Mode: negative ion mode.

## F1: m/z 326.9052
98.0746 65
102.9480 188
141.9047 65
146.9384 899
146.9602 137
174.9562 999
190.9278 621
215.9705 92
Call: Likely inorganic or metal-containing ion. Retention time: 195 s. CE 25.

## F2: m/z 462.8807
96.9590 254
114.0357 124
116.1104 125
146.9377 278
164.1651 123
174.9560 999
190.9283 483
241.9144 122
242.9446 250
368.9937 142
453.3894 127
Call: Likely inorganic or metal-containing ion. Retention time: 195 s. CE 25.

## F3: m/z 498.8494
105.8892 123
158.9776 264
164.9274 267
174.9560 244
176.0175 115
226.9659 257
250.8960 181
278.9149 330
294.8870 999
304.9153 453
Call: Likely inorganic or metal-containing ion. Retention time: 195 s. CE 25.

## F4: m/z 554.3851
214.7977 156
284.8647 69
288.9361 63
304.9177 75
411.0108 51
494.3639 999 C25H53NO6P- (loss of C2H4O2)
508.2835 99
Call: C27H57NO8P-; most likely C26H56NO6P as [M+HCOO]-. No structure assigned. Class: Glycerophospholipids. Retention time: 196 s. CE 25.
Chance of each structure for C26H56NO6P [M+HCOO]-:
  CCCCCCCCCCCCCCCCCOCC(COP(=O)([O-])OCC[N+](C)(C)C)OC 7%
  none of these 93%

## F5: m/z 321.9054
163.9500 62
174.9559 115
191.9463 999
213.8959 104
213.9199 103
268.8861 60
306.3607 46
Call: Likely inorganic or metal-containing ion. A better scan would help confirm this. Retention time: 196 s. CE 25.

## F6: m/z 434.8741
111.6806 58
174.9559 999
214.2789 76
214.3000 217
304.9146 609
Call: Likely inorganic or metal-containing ion. Retention time: 199 s. CE 25.

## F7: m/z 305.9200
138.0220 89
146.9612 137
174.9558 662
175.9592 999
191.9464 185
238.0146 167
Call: Likely inorganic or metal-containing ion. Retention time: 200 s. CE 25.

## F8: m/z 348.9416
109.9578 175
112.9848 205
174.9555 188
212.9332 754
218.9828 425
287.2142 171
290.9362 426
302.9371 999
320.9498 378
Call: Likely inorganic or metal-containing ion. Retention time: 200 s. CE 25.

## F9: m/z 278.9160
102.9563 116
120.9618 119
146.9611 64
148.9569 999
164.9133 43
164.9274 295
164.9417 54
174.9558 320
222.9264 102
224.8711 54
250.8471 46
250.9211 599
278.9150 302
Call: Likely inorganic or metal-containing ion. Retention time: 201 s. CE 25.

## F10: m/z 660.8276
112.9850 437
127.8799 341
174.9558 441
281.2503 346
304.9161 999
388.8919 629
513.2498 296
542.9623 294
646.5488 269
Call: Likely inorganic or metal-containing ion. Retention time: 201 s. CE 25.

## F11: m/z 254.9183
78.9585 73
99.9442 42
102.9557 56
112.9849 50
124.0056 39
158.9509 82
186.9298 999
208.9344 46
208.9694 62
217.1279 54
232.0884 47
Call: Likely inorganic or metal-containing ion. The spectrum may be mixed. Retention time: 203 s. CE 25.

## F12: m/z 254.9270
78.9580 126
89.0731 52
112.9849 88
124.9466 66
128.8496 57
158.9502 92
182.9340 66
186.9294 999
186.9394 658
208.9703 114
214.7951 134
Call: Likely inorganic or metal-containing ion. The spectrum may be mixed. Retention time: 204 s. CE 25.

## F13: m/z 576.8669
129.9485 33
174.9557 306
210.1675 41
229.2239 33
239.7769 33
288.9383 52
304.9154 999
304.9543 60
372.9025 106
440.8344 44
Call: Likely inorganic or metal-containing ion. Retention time: 204 s. CE 25.

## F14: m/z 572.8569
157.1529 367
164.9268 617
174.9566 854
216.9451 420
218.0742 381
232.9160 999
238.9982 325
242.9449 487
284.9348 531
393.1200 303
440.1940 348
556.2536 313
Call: Likely inorganic or metal-containing ion. A better scan would help confirm this. Retention time: 205 s. CE 25.

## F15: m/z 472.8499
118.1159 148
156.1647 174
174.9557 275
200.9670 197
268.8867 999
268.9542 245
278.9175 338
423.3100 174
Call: Likely inorganic or metal-containing ion. Retention time: 207 s. CE 25.

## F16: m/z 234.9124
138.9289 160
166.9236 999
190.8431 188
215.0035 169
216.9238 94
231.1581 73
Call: Likely inorganic or metal-containing ion. Retention time: 207 s. CE 25.

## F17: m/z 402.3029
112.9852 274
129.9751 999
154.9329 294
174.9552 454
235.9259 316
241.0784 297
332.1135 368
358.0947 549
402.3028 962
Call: Best ion formula, uncertain: C25H40NO3-. A better scan would help confirm this. Much of the strong signal is not assigned to this ion. The spectrum may be mixed. Retention time: 207 s. CE 25.

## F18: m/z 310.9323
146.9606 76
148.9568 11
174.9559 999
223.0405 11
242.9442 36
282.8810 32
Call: Likely inorganic or metal-containing ion. Retention time: 207 s. CE 25.

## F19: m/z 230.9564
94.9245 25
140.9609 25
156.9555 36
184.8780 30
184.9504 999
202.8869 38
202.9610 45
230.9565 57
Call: Likely inorganic or metal-containing ion. Retention time: 208 s. CE 25.

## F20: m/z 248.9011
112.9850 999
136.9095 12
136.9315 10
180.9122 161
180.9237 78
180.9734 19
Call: Likely inorganic or metal-containing ion. The spectrum may be mixed. Retention time: 208 s. CE 25.

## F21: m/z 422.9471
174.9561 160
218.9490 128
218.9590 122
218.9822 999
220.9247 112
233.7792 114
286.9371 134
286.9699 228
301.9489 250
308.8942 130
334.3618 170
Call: Likely inorganic or metal-containing ion. Retention time: 208 s. CE 25.

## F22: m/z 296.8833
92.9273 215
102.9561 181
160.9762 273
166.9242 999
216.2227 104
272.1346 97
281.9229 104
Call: Likely inorganic or metal-containing ion. Retention time: 208 s. CE 25.

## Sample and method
Source: Homo sapiens
Instrument: ABI Sciex 6600 TripleTOF
Study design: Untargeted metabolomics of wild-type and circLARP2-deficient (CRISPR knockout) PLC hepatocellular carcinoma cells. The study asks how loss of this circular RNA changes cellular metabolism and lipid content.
Run details: genotype: wild type; material: Cultured cells; strain: PLC/PRF/5 (PLC) hepatocellular carcinoma cell line; chromatography: HILIC; ACQUITY UPLC BEH Amide (100 x 2.1mm,1.7um)
Dataset: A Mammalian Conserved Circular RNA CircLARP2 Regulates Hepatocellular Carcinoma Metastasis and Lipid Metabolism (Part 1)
